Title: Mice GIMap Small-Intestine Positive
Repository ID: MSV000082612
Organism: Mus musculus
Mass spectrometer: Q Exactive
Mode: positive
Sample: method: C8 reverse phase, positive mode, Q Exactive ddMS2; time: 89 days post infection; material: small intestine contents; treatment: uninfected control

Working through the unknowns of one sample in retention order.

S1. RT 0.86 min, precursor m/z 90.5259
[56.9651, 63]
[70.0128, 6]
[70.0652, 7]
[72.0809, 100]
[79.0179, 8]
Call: Not annotated.

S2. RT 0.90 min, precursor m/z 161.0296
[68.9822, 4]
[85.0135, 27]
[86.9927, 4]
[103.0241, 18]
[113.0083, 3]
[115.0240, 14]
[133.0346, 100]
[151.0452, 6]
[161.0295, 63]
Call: Probably not a sample metabolite as such: magnesium adduct ion, MgC4H9O5+.

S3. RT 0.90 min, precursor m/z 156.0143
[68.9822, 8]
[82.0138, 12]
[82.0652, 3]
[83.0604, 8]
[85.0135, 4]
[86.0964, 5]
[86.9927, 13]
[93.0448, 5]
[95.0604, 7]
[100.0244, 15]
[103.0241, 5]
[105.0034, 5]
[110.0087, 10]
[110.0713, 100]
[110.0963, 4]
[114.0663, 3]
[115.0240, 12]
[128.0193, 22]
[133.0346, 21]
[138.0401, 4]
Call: Probably not a sample metabolite as such: magnesium adduct ion, MgC4H6NO4+.

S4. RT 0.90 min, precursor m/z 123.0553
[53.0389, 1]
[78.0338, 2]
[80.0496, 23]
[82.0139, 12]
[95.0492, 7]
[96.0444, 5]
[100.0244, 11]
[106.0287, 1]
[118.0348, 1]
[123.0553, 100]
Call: [M+H]+ of C6H6N2O; best candidate, uncertain: Nicotinamide, NC(=O)c1cccnc1.

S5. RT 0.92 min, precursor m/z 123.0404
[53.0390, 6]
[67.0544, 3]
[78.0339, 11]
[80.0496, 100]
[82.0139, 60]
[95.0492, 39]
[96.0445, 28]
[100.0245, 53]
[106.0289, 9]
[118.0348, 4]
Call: Probably not a sample metabolite as such: magnesium adduct ion, MgC4H7N2O+.

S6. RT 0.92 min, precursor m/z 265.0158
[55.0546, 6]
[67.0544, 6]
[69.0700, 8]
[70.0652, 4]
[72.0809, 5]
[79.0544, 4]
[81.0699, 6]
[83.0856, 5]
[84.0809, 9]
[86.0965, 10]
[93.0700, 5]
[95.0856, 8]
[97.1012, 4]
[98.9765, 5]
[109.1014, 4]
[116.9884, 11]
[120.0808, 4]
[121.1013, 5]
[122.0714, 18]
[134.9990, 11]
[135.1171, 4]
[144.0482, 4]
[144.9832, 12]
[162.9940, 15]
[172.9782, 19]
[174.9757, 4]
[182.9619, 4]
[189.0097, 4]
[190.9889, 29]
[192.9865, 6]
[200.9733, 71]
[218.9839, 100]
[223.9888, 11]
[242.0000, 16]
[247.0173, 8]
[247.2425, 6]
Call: Small ions: 55.0546 C4H7+.

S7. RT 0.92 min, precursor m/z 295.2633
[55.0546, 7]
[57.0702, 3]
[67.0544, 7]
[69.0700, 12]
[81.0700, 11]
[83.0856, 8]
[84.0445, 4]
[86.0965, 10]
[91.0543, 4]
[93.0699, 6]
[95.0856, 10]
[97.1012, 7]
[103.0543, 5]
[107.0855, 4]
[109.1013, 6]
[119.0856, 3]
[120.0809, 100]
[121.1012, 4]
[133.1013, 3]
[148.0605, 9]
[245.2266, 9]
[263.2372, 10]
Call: Small ions: 109.1013 C8H13+, 97.1012 C7H13+, 95.0856 C7H11+, 93.0699 C7H9+, 86.0965 C5H12N+, 83.0856 C6H11+, 81.0700 C6H9+, 69.0700 C5H9+, 67.0544 C5H7+, 55.0546 C4H7+.

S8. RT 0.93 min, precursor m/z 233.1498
[56.0498, 17] "C3H6N+"
[58.0655, 4]
[72.0809, 4]
[74.0601, 100] "C3H8NO+"
[84.0445, 3]
[86.0965, 30] "C5H12N+"
[132.1020, 20] "C6H14NO2+"
[187.1443, 13] "C9H19N2O2+ (CH2O2 lost)"
[215.1393, 6] "C10H19N2O3+ (H2O lost)"
[233.1497, 19] "C10H21N2O4+ precursor"
Call: Ion C10H21N2O4+, likely [M+H]+ of C10H20N2O4; structure open. Class: Carboxylic acids and derivatives.
Candidates for C10H20N2O4 [M+H]+, with the chance of each: Threonylleucine, CC(C)CC(NC(=O)C(N)C(C)O)C(=O)O 30%; Thr-Ile, CCC(C)C(NC(=O)C(N)C(C)O)C(=O)O 10%; none of these 60%

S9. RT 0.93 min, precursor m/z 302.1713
[60.0447, 13] "C2H6NO+"
[70.0653, 100] "C4H8N+"
[72.0809, 22] "C4H10N+"
[86.0965, 13] "C5H12N+"
[116.0707, 29] "C5H10NO2+"
[157.0973, 22] "C7H13N2O2+"
[159.1129, 9] "C7H15N2O2+"
[185.0923, 18] "C8H13N2O3+"
[185.1651, 4]
[187.1080, 3]
[215.1392, 28] "C10H19N2O3+ (C3H5NO2 lost)"
[302.1713, 20] "C13H24N3O5+ precursor"
Call: [M+H]+ of C13H23N3O5; probably Ser-Pro-Val, CC(C)C(NC(=O)C1CCCN1C(=O)C(N)CO)C(=O)O or a near isomer. Class: Carboxylic acids and derivatives.
Candidates for C13H23N3O5 [M+H]+, with the chance of each: Ser-Pro-Val, CC(C)C(NC(=O)C1CCCN1C(=O)C(N)CO)C(=O)O 71%; none of these 29%

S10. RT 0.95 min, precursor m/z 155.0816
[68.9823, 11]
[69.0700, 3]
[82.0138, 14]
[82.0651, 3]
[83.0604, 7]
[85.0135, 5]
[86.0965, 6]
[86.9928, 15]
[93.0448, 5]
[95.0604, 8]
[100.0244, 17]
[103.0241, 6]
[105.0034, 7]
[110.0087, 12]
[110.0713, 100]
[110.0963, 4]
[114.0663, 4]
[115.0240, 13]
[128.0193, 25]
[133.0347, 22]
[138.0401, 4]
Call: The ion is C7H11N2O2+. This scan alone may not settle the call. Much of the strong signal is not assigned to this ion.

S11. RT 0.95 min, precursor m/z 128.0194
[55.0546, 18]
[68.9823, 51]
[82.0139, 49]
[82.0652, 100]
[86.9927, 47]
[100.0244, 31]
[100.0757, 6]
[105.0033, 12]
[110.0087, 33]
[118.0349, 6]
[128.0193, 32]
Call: Probably not a sample metabolite as such: magnesium adduct ion, MgC3H6NO3+. This scan alone may not settle the call.

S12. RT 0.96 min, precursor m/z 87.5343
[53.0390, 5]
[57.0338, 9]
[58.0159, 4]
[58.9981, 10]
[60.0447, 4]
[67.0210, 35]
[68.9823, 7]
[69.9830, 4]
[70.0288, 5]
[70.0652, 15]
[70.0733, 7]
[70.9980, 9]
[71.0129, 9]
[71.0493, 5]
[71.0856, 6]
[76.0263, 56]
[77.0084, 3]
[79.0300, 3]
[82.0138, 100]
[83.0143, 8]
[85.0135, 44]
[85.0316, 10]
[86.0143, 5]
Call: No annotation.

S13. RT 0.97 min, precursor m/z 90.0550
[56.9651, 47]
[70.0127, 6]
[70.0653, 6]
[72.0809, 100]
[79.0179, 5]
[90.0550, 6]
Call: The ion is C3H8NO2+. Much of the strong signal is not assigned to this ion.

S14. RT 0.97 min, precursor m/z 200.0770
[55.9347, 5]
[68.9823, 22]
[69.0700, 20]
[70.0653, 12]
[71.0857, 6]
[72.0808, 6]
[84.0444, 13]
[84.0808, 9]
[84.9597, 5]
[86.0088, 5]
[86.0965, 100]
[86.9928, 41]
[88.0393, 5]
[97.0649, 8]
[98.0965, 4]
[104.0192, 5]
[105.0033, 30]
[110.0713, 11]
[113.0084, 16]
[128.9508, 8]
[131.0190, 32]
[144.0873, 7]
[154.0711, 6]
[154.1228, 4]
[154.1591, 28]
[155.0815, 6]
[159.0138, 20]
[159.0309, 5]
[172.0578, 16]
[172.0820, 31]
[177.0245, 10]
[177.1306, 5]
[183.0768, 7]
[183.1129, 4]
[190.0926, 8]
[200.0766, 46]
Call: Losses from the precursor: CO to 172.0820.

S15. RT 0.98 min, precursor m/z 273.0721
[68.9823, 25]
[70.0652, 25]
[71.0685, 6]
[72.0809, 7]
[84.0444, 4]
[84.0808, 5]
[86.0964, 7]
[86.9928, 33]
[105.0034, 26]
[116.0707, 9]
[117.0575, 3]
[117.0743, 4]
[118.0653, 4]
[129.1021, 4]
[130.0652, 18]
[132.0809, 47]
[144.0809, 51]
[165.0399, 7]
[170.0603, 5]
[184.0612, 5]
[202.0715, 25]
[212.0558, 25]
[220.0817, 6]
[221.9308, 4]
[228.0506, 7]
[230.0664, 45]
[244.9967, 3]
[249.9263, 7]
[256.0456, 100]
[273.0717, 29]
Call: Candidate ion formulas, none certain: C10H13N2O7+ (71% of fragment height); C11H17N2O2S2+ (71% of fragment height). Top candidate: [M+H]+ of C10H12N2O7. If C10H13N2O7+: main product ions: 256.0456 C10H10NO7+, 230.0664 C9H12NO6+, 228.0506 C9H10NO6+, 212.0558 C9H10NO5+, 202.0715 C8H12NO5+, 184.0612 C8H10NO4+, 165.0399 C5H9O6+, 132.0809 C9H10N+, 130.0652 C9H8N+, 116.0707 C5H10NO2+, 84.0808 C5H10N+, 84.0444 C4H6NO+, 72.0809 C4H10N+, 70.0652 C4H8N+. Losses from the precursor: NH3 to 256.0456, HNCO to 230.0664.

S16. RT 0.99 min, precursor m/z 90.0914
[56.9651, 47]
[70.0127, 5]
[70.0652, 6]
[72.0809, 100] "C4H10N+ (H2O lost)"
[79.0179, 6]
[90.0914, 48] "C4H12NO+ precursor"
Call: Tentatively Dimethylethanolamine, CN(C)CCO or a related isomer (C4H11NO, [M+H]+). Class: Organonitrogen compounds.
Candidates for C4H11NO [M+H]+, with the chance of each: Dimethylethanolamine, CN(C)CCO 49%; none of these 51%
